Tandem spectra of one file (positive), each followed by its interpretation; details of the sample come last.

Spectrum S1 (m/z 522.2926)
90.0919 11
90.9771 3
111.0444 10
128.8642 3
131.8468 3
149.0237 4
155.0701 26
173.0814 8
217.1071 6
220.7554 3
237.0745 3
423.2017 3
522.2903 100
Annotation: Fragments with one fitting formula: 90.0919 C4H12NO+. Candidate ion formulas, none certain: C24H44NO11+ (score 0.23, explains 71%). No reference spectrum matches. Eluted at 219 s.

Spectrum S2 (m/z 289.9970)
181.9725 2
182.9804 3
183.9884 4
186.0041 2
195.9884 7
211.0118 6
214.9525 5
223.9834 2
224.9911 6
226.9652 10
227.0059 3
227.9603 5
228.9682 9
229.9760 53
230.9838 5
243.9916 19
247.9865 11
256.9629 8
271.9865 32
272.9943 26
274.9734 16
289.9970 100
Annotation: Likely metal adduct ion. Eluted at 243 s.

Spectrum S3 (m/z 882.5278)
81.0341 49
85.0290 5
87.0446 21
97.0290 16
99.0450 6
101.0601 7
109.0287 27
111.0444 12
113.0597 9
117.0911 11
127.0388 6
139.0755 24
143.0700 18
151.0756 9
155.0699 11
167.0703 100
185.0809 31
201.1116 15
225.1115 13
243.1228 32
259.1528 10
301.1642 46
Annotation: Fragments with one fitting formula: 99.0450 C5H7O2+, 97.0290 C5H5O2+, 87.0446 C4H7O2+, 85.0290 C4H5O2+, 81.0341 C5H5O+. No confident formula. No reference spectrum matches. Eluted at 248 s.

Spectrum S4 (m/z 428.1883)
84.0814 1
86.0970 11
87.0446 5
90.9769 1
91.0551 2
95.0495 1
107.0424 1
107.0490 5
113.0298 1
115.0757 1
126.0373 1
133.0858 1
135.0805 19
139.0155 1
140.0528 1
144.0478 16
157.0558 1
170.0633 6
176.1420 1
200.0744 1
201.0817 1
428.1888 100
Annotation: Fragments with one fitting formula: 91.0551 C7H7+, 87.0446 C4H7O2+, 86.0970 C5H12N+, 84.0814 C5H10N+. Candidate ion formulas, none certain: C24H30NO4S+ (score 0.44, explains 91%). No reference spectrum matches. Eluted at 262 s.

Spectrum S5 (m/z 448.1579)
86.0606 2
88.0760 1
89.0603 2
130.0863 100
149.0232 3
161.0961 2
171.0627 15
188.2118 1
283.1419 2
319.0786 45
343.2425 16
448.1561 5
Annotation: Candidate ion formulas, none certain: C20H27NNaO9+ (score 0.34, explains 85%). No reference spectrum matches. Eluted at 269 s.

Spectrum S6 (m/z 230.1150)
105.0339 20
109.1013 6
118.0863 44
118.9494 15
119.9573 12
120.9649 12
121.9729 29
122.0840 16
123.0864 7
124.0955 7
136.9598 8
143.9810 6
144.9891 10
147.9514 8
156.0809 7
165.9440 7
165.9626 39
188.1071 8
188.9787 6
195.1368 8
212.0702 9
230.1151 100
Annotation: Composition C12H17NNaO2+; not identified further. Another ion of the same compound would help confirm this. Eluted at 279 s.

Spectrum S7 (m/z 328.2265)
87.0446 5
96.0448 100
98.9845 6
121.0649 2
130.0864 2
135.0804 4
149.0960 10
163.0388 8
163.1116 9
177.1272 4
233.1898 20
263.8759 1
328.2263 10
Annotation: C21H30NO2+; most likely C21H29NO2 as [M+H]+. No structure assigned. Eluted at 330 s.

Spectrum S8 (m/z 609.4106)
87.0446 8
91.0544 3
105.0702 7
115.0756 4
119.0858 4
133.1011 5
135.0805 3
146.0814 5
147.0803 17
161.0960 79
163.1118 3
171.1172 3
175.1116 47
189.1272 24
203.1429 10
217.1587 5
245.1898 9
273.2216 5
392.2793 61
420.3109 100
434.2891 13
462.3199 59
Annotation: Fragments with one fitting formula: 105.0702 C8H9+, 87.0446 C4H7O2+. Candidate ion formulas, none certain: C33H57N2O8+ (score 0.14, explains 100%). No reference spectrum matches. Eluted at 365 s.

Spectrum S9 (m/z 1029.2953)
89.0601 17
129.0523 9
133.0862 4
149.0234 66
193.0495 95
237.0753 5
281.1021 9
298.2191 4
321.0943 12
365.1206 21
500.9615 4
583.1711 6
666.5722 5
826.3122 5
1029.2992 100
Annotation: Best ion formula, uncertain: C50H54NaO22+. Another ion of the same compound would help confirm this. Eluted at 379 s.

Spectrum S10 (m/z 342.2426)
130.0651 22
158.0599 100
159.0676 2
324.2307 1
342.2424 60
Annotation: C22H32NO2+; most likely C22H31NO2 as [M+H]+. No structure assigned. Eluted at 382 s.

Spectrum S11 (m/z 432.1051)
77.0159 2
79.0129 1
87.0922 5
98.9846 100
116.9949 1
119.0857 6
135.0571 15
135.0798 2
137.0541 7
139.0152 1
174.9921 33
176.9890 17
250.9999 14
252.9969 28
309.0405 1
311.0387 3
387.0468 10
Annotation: Mass differences fit C2H7N to 387.0468. Fragments with one fitting formula: 119.0857 C9H11+. No confident formula. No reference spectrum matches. Eluted at 386 s.

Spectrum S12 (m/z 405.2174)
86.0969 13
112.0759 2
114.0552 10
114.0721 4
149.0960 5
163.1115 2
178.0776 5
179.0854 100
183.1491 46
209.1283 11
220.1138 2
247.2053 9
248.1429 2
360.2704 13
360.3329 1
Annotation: Fragments with one fitting formula: 114.0552 C5H8NO2+, 86.0969 C5H12N+. Candidate ion formulas, none certain: C25H29N2O3+ (score 0.78, explains 86%). If right, neutral C25H28N2O3, [M+H]+. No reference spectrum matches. Eluted at 393 s.

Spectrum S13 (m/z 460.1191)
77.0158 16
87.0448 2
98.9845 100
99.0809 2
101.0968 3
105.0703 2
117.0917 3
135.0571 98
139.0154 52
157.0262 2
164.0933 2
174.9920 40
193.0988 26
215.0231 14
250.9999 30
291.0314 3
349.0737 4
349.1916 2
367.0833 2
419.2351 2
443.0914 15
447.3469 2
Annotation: Candidate ion formulas, none certain: C23H24Cl2N3O3+ (score 0.08, explains 92%). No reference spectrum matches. Eluted at 396 s.

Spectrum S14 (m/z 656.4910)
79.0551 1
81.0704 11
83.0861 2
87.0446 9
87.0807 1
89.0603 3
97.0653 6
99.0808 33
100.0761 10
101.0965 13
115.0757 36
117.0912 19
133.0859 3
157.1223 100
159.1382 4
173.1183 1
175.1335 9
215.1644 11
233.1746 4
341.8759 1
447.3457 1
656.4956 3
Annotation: C33H70NO11+; most likely C33H66O11 as [M+NH4]+. No structure assigned. Class: Organooxygen compounds. Eluted at 405 s.
Chance of each structure for C33H66O11 [M+NH4]+: 0.15 C=CCOCC(C)OCC(C)OCC(C)OCC(C)OCC(C)OCC(C)OCC(C)OCC(C)OCC(C)OCC(C)O (in silico) | 0.05 C=CCOC(C)COC(C)COC(C)COC(C)COC(C)COC(C)COC(C)COC(C)COC(C)COC(C)CO (in silico) | 0.80 not listed

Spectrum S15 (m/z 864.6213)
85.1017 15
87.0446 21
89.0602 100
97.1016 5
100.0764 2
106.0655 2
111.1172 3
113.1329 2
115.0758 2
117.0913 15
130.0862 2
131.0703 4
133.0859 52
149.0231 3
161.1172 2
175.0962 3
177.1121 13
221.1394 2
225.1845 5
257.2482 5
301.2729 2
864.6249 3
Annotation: C42H90NO16+; most likely C42H86O16 as [M+NH4]+. No structure assigned. Class: Organooxygen compounds. A better scan would help confirm this. Eluted at 414 s.
Chance of each structure for C42H86O16 [M+NH4]+: 0.30 CCCCCCCCCCCCOCCOCCOCCOCCOCCOCCOCCOCCOCCOCCOCCOCCOCCOCCOCCO | 0.70 not listed

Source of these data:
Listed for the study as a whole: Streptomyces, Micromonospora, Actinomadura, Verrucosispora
Instrument: Q Exactive
Preparation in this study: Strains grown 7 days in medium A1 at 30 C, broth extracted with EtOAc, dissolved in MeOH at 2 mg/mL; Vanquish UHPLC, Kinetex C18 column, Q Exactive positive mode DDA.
This injection: material: bacterial culture crude extract; time: 7 days; strain: PTE-004; medium: medium A1; extract: ethyl acetate; method: Q Exactive, C18, positive mode
Title: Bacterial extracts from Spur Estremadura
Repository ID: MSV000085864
